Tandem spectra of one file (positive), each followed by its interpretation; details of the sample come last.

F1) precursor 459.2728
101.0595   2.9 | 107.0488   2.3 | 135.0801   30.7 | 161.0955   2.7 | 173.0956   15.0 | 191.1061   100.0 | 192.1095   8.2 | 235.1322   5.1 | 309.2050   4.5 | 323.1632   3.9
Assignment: Likely CCCCOCCOCC(O)COc1ccc(C(C)(C)c2ccc(OCC3CO3)cc2)cc1 (C27H38O6, [M+H]+). Class: Benzene and substituted derivatives. Eluted at 6.7 min.
Candidates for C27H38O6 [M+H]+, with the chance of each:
CCCCOCCOCC(O)COc1ccc(C(C)(C)c2ccc(OCC3CO3)cc2)cc1 (0.71)
other (0.29)
Peak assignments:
135.0801 C9H11O+
173.0956 C12H13O+
191.1061 C12H15O2+ from *C(C)(C)c1ccc(OCC2CO2)cc1
235.1322 C14H19O3+
309.2050 C18H29O4+ from *C(C)(C)c1ccc(OCC(O)COCCOCCCC)cc1

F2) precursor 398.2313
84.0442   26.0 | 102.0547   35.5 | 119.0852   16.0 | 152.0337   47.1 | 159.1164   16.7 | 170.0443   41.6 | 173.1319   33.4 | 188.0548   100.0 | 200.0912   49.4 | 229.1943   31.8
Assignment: Likely formula C24H31NO4 ([M+H]+, ion C24H32NO4+). Class: Pyrrolines. Eluted at 6.7 min.
Candidates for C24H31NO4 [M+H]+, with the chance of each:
Altercrasin E, CC=CC1C=C2C=CC3CC(C)CCC3C2(C)C(=O)C12C(=O)NC(C(C)O)C2=O (0.15)
CC=CC=CC1C=CC2CC(C)C=CC2C1(C)C(O)=C1C(=O)NC(C(C)O)C1=O (in silico) (0.10)
other (0.75)
Peak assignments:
84.0442 C4H6NO+
102.0547 C4H8NO2+
119.0852 C9H11+
152.0337 C7H6NO3+
159.1164 C12H15+
170.0443 C7H8NO4+
173.1319 C13H17+
200.0912 C9H14NO4+ (loss of C15H18)
229.1943 C17H25+ (loss of C7H7NO4)

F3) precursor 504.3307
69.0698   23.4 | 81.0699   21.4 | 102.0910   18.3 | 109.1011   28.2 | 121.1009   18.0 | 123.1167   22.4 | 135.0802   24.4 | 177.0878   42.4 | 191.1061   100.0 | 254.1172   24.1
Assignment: Ion formula probably C29H46NO6+. Eluted at 6.7 min.
Peak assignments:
69.0698 C5H9+
81.0699 C6H9+
109.1011 C8H13+
121.1009 C9H13+
123.1167 C9H15+
135.0802 C9H11O+
191.1061 C12H15O2+
254.1172 C16H16NO2+

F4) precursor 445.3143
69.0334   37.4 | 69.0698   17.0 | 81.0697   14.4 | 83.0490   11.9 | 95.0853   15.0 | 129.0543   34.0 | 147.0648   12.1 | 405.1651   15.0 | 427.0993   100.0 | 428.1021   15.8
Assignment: The ion is C24H45O7+. Eluted at 6.8 min.
Peak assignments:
69.0334 C4H5O+
69.0698 C5H9+
81.0697 C6H9+
83.0490 C5H7O+
95.0853 C7H11+
129.0543 C6H9O3+
147.0648 C6H11O4+

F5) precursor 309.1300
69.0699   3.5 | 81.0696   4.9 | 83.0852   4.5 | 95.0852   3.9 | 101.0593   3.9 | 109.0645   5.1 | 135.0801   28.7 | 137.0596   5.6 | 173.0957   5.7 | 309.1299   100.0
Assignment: Ion formula probably C14H22NaO6+. This scan alone may not settle the call. Eluted at 6.8 min.
Peak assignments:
69.0699 C5H9+
81.0696 C6H9+
83.0852 C6H11+
95.0852 C7H11+
101.0593 C5H9O2+
109.0645 C7H9O+
135.0801 C9H11O+ (loss of C5H11NaO5)
137.0596 C8H9O2+ (loss of C6H13NaO4)
173.0957 C12H13O+ (loss of C2H9NaO5)
309.1299 precursor

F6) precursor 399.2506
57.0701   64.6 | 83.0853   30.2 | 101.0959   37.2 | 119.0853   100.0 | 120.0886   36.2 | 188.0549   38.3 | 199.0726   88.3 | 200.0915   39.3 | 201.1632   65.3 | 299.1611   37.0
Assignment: Likely Tri(butoxyethyl)phosphate, CCCCOCCOP(=O)(OCCOCCCC)OCCOCCCC (C18H39O7P, [M+H]+). This scan alone may not settle the call. Eluted at 6.8 min.
Candidates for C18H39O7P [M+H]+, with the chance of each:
Tri(butoxyethyl)phosphate, CCCCOCCOP(=O)(OCCOCCCC)OCCOCCCC (0.82)
other (0.18)
Peak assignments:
57.0701 C4H9+ from *CCCC
83.0853 C6H11+
101.0959 C6H13O+ from *CCOCCCC
119.0853 C9H11+
199.0726 C6H16O5P+
201.1632 C15H21+ (loss of C3H19O7P)
299.1611 C12H28O6P+ from *OP(=O)(OCCOCCCC)OCCOCCCC

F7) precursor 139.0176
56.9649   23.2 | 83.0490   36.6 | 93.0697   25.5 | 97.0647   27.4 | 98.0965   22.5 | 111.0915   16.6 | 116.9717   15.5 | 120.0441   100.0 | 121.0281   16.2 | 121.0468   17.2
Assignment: Reads as calcium adduct ion (CaC4H7N2O+). This scan alone may not settle the call. Eluted at 6.8 min.

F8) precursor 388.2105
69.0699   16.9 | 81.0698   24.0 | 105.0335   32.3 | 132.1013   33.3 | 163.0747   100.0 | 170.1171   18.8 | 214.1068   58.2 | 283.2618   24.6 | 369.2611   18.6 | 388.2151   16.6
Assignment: Ion formula probably C22H30NO5+. Eluted at 6.8 min.
Peak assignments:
69.0699 C5H9+
81.0698 C6H9+
105.0335 C7H5O+
163.0747 C10H11O2+
170.1171 C9H16NO2+
214.1068 C10H16NO4+ (loss of C12H14O)
388.2151 precursor

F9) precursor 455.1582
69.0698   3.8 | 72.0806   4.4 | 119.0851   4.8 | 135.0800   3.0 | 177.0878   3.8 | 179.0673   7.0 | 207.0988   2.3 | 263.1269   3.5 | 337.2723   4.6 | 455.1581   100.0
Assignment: Likely formula C24H29ClO5 ([M+Na]+, ion C24H29ClNaO5+). This scan alone may not settle the call. Eluted at 6.8 min.
Peak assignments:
69.0698 C5H9+
119.0851 C9H11+
135.0800 C9H11O+
177.0878 C9H14NaO2+
179.0673 C8H12NaO3+
207.0988 C10H16NaO3+
263.1269 C15H19O4+ (loss of C9H10ClNaO)
455.1581 precursor

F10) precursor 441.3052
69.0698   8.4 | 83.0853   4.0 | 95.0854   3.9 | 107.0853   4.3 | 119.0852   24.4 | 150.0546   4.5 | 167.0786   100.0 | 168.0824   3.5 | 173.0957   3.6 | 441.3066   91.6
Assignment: Low-mass fragments fit 119.0852 C9H11+, 69.0698 C5H9+. Ranked ion formulas (unconfirmed): C22H41N4O5+, score 0.16. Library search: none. Eluted at 6.8 min.

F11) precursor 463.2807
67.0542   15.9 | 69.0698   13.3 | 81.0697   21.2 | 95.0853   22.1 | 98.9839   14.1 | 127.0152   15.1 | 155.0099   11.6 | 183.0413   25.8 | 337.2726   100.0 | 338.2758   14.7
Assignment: Tentatively CCCCCC=CCC=CCCCCCCCC(=O)OCC(O)COP(=O)(O)OCC or a related isomer (C23H43O7P, [M+H]+). Class: Glycerophospholipids. Eluted at 6.8 min.
Candidates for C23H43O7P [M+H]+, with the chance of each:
CCCCCC=CCC=CCCCCCCCC(=O)OCC(O)COP(=O)(O)OCC (0.59)
CCCCCC=CCC=CCCCCCCCC(=O)OC(CO)COP(=O)(O)OCC (in silico) (0.03)
other (0.38)
Peak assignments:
67.0542 C5H7+
69.0698 C5H9+
81.0697 C6H9+
95.0853 C7H11+
98.9839 H4O4P+
127.0152 C2H8O4P+
155.0099 C3H8O5P+
183.0413 C5H12O5P+
337.2726 C21H37O3+ (loss of C2H7O4P)

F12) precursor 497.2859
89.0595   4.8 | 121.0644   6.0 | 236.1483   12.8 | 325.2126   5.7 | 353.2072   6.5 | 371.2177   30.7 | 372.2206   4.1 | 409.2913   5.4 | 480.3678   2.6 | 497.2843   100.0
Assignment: Likely formula C28H42O6 ([M+Na]+, ion C28H42NaO6+). Class: Prenol lipids. This scan alone may not settle the call. Eluted at 6.9 min.
Peak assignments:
121.0644 C8H9O+
325.2126 C20H30NaO2+ (loss of C8H12O4)
353.2072 C21H30NaO3+ (loss of C7H12O3)
371.2177 C21H32NaO4+ (loss of C7H10O2)
497.2843 precursor

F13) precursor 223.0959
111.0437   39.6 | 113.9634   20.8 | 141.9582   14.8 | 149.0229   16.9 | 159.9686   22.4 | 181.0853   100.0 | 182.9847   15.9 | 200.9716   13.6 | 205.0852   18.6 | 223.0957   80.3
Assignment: Likely formula C12H14O4 ([M+H]+, ion C12H15O4+). Eluted at 6.9 min.
Peak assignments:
111.0437 C6H7O2+ (loss of C6H8O2)
149.0229 C8H5O3+ (loss of C4H10O)
181.0853 C10H13O3+ (loss of C2H2O)
205.0852 C12H13O3+ (loss of H2O)
223.0957 precursor

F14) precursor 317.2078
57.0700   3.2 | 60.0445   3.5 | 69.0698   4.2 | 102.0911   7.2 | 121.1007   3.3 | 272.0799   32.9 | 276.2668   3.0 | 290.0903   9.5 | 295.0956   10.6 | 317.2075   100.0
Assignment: Ion formula probably C18H30NaO3+. This scan alone may not settle the call. Eluted at 7.0 min.

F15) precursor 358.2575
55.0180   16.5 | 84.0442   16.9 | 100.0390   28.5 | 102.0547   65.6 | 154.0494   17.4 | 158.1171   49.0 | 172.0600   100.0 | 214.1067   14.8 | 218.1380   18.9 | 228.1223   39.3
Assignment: Likely formula C19H35NO5 ([M+H]+, ion C19H36NO5+). Class: Carboxylic acids and derivatives. Eluted at 7.0 min.
Peak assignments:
55.0180 C3H3O+
84.0442 C4H6NO+
100.0390 C4H6NO2+
102.0547 C4H8NO2+
154.0494 C7H8NO3+
158.1171 C8H16NO2+
172.0600 C7H10NO4+ (loss of C12H26O)
214.1067 C10H16NO4+ (loss of C9H20O)
218.1380 C10H20NO4+ (loss of C9H16O)
228.1223 C11H18NO4+ (loss of C8H18O)

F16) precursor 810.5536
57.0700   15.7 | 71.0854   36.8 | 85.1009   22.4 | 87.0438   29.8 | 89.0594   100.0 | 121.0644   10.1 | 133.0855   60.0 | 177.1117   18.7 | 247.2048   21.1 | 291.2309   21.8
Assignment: Tentatively CCCCCCCCCc1ccc(OCCOCCOCCOCCOCCOCCOCCOCCOCCOCCOCCOCCOCCO)cc1 or a related isomer (C41H76O14, [M+NH4]+). Eluted at 7.0 min.
Candidates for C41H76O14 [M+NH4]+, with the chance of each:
CCCCCCCCCc1ccc(OCCOCCOCCOCCOCCOCCOCCOCCOCCOCCOCCOCCOCCO)cc1 (0.23)
CCCCCCC(C)(C)c1ccc(OCCOCCOCCOCCOCCOCCOCCOCCOCCOCCOCCOCCOCCO)cc1 (0.05)
CCC(C)CCC(CC)c1ccc(OCCOCCOCCOCCOCCOCCOCCOCCOCCOCCOCCOCCOCCO)cc1 (0.05)
CCCCCC(C)(CC)c1ccc(OCCOCCOCCOCCOCCOCCOCCOCCOCCOCCOCCOCCOCCO)cc1 (0.03)
other (0.64)
Peak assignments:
57.0700 C4H9+
71.0854 C5H11+
85.1009 C6H13+
87.0438 C4H7O2+
89.0594 C4H9O2+
121.0644 C8H9O+
133.0855 C6H13O3+
177.1117 C8H17O4+
247.2048 C17H27O+
291.2309 C19H31O2+

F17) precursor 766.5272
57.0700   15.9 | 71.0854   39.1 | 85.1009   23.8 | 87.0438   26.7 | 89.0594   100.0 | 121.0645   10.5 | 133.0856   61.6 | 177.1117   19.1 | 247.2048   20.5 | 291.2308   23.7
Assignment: Tentatively CCCCCCCCCc1ccc(OCCOCCOCCOCCOCCOCCOCCOCCOCCOCCOCCOCCO)cc1 or a related isomer (C39H72O13, [M+NH4]+). Eluted at 7.0 min.
Candidates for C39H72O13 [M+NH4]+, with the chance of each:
CCCCCCCCCc1ccc(OCCOCCOCCOCCOCCOCCOCCOCCOCCOCCOCCOCCO)cc1 (0.33)
CCCCCCC(C)(C)c1ccc(OCCOCCOCCOCCOCCOCCOCCOCCOCCOCCOCCOCCO)cc1 (0.04)
other (0.63)
Peak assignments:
57.0700 C4H9+
71.0854 C5H11+
85.1009 C6H13+
87.0438 C4H7O2+
89.0594 C4H9O2+
121.0645 C8H9O+
133.0856 C6H13O3+
177.1117 C8H17O4+
247.2048 C17H27O+
291.2308 C19H31O2+

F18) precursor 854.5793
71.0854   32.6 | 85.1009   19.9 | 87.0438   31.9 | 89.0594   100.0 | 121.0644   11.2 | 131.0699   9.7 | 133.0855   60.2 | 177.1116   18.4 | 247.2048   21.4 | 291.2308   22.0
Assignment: Tentatively CCCCCCCCCc1ccc(OCCOCCOCCOCCOCCOCCOCCOCCOCCOCCOCCOCCOCCOCCO)cc1 or a related isomer (C43H80O15, [M+NH4]+). Class: Phenol ethers. Eluted at 7.0 min.
Candidates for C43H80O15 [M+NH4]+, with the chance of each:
CCCCCCCCCc1ccc(OCCOCCOCCOCCOCCOCCOCCOCCOCCOCCOCCOCCOCCOCCO)cc1 (0.33)
CCC(C)CCC(CC)c1ccc(OCCOCCOCCOCCOCCOCCOCCOCCOCCOCCOCCOCCOCCOCCO)cc1 (0.06)
CCCCCCC(C)(C)c1ccc(OCCOCCOCCOCCOCCOCCOCCOCCOCCOCCOCCOCCOCCOCCO)cc1 (0.04)
other (0.57)
Peak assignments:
71.0854 C5H11+
85.1009 C6H13+
87.0438 C4H7O2+
89.0594 C4H9O2+
121.0644 C8H9O+
131.0699 C6H11O3+
133.0855 C6H13O3+
177.1116 C8H17O4+
247.2048 C17H27O+
291.2308 C19H31O2+

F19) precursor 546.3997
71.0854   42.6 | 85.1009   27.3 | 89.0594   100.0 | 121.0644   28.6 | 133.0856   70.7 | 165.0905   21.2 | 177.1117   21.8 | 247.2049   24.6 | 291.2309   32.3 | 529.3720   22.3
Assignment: Tentatively CCCCCCCCCc1ccc(OCCOCCOCCOCCOCCOCCOCCO)cc1 or a related isomer (C29H52O8, [M+NH4]+). Class: Benzene and substituted derivatives. Eluted at 7.1 min.
Candidates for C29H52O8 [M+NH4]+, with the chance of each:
CCCCCCCCCc1ccc(OCCOCCOCCOCCOCCOCCOCCO)cc1 (0.22)
CCCCCCC(C)(C)c1ccc(OCCOCCOCCOCCOCCOCCOCCO)cc1 (0.18)
other (0.60)
Peak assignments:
71.0854 C5H11+
85.1009 C6H13+
121.0644 C8H9O+
165.0905 C10H13O2+
247.2049 C17H27O+
291.2309 C19H31O2+
529.3720 C29H53O8+ (loss of NH3)

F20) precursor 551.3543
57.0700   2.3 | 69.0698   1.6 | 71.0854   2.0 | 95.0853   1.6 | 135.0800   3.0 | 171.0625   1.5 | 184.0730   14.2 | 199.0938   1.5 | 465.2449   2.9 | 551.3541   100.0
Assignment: Low-mass fragments fit 135.0800 C9H11O+, 95.0853 C7H11+, 71.0854 C5H11+, 69.0698 C5H9+, 57.0700 C4H9+. Ranked ion formulas (unconfirmed): C29H52NaO8+, score 0.11. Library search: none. Eluted at 7.1 min.

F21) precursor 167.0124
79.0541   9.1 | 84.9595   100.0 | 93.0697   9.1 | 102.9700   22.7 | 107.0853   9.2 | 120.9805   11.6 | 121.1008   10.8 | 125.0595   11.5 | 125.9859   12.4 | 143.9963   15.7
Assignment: Ion formula probably C11H3O2+. Possibly formed in the source. Eluted at 7.1 min.

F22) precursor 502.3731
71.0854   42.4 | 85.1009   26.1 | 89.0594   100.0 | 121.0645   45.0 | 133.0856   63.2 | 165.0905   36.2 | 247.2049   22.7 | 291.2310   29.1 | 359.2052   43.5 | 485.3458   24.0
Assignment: Tentatively CCCCCCCCCc1ccc(OCCOCCOCCOCCOCCOCCO)cc1 or a related isomer (C27H48O7, [M+NH4]+). Class: Benzene and substituted derivatives. Eluted at 7.1 min.
Candidates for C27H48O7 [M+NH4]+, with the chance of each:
CCCCCCC(C)(C)c1ccc(OCCOCCOCCOCCOCCOCCO)cc1 (0.21)
CCCCCCCCCc1ccc(OCCOCCOCCOCCOCCOCCO)cc1 (0.14)
other (0.65)
Peak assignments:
71.0854 C5H11+
85.1009 C6H13+
121.0645 C8H9O+
165.0905 C10H13O2+
247.2049 C17H27O+
359.2052 C18H31O7+ (loss of C9H21N)
485.3458 C27H49O7+ (loss of NH3)

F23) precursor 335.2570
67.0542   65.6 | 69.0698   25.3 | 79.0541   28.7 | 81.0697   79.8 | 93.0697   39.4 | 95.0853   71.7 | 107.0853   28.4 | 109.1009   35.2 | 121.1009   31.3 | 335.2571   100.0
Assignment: A weak lead: MG 18:3, C21H36O4, [M+H-H2O]+. Eluted at 7.1 min.
Peak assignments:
67.0542 C5H7+
69.0698 C5H9+
79.0541 C6H7+
81.0697 C6H9+
93.0697 C7H9+
95.0853 C7H11+
107.0853 C8H11+
109.1009 C8H13+
121.1009 C9H13+
335.2571 precursor

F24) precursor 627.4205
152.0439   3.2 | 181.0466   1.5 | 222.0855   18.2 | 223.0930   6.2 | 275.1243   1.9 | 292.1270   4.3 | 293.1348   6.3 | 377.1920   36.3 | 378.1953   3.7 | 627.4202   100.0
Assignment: Ion formula probably C36H60NaO7+. Another ion of the same compound would help confirm this. Eluted at 7.1 min.
Peak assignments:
181.0466 C7H10NaO4+
223.0930 C10H16NaO4+
275.1243 C14H20NaO4+
292.1270 C14H21NaO5+•
293.1348 C14H22NaO5+
377.1920 C19H30NaO6+
627.4202 precursor

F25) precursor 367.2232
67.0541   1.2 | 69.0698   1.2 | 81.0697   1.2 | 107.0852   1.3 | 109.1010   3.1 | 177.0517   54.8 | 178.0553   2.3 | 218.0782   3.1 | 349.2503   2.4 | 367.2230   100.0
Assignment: Ion formula probably C22H32NaO3+. Class: Prenol lipids. Eluted at 7.2 min.
Candidates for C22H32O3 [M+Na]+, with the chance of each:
Tricycloalternarene 4a, COC1CCC(=O)C2=C1OC1(C)CC=C(C(C)CCC=C(C)C)C1C2 (0.19)
Tricycloalternarene 4b, COC1CCC2=C(CC3C(C(C)CCC=C(C)C)=CCC3(C)O2)C1=O (0.16)
other (0.65)
Peak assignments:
109.1010 C8H13+
177.0517 C8H10NaO3+ (loss of C14H22)
367.2230 precursor

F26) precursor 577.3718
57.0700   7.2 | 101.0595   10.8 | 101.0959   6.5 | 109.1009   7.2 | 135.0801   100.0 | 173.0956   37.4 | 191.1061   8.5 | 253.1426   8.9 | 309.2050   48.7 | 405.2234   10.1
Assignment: Likely formula C33H52O8 ([M+H]+, ion C33H53O8+). Eluted at 7.2 min.
Candidates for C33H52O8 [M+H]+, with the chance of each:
CCCCOCCOCC(O)COc1ccc(C(C)(C)c2ccc(OCC(O)COCCOCCCC)cc2)cc1 (in silico) (0.17)
other (0.83)
Peak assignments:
57.0700 C4H9+
101.0595 C5H9O2+
101.0959 C6H13O+
109.1009 C8H13+
135.0801 C9H11O+
173.0956 C12H13O+
191.1061 C12H15O2+
253.1426 C14H21O4+
309.2050 C18H29O4+

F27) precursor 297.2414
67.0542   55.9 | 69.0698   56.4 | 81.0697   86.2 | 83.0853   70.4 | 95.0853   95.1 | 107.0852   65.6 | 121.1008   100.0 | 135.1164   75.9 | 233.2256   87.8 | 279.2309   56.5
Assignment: The ion is C18H33O3+. Eluted at 7.2 min.
Peak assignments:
67.0542 C5H7+
69.0698 C5H9+
81.0697 C6H9+
83.0853 C6H11+
95.0853 C7H11+
107.0852 C8H11+ (loss of C10H22O3)
121.1008 C9H13+ (loss of C9H20O3)
135.1164 C10H15+ (loss of C8H18O3)
233.2256 C17H29+ (loss of CH2O2 + H2O)
279.2309 C18H31O2+ (loss of H2O)

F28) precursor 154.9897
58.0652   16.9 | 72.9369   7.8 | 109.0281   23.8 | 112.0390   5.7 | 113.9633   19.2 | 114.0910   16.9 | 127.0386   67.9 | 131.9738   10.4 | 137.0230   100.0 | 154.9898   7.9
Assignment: Reads as iron adduct ion (FeC4H7N2O+). This scan alone may not settle the call. Eluted at 7.2 min.

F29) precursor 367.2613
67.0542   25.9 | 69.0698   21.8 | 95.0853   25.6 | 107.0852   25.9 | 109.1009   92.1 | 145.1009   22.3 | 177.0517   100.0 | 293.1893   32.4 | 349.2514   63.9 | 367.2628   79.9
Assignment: The ion is C25H35O2+. Class: Prenol lipids. Eluted at 7.2 min.
Peak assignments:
67.0542 C5H7+
69.0698 C5H9+
95.0853 C7H11+
107.0852 C8H11+
109.1009 C8H13+
145.1009 C11H13+
293.1893 C21H25O+ (loss of C4H10O)
349.2514 C25H33O+ (loss of H2O)
367.2628 precursor

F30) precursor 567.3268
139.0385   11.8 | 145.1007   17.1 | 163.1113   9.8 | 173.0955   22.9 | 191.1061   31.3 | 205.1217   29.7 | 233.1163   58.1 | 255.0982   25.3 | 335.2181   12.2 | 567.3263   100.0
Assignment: Likely formula C32H48O7 ([M+Na]+, ion C32H48NaO7+). This scan alone may not settle the call. Eluted at 7.2 min.
Peak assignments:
139.0385 C7H7O3+
145.1007 C11H13+
163.1113 C11H15O+
173.0955 C12H13O+
191.1061 C12H15O2+
205.1217 C13H17O2+
233.1163 C14H17O3+
255.0982 C14H16NaO3+
335.2181 C18H32NaO4+
567.3263 precursor

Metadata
Organism or sample type: Alternaria
Mass spectrometer: Q Exactive
Study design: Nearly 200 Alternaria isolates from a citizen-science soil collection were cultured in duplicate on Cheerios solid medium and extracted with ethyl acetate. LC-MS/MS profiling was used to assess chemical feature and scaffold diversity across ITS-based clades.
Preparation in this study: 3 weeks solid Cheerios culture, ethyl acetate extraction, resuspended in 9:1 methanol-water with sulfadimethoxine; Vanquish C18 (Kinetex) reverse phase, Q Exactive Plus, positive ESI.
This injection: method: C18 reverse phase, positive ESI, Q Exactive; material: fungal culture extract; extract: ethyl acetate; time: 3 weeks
Project: Chemical and Genetic Fungal Diversity
Accession: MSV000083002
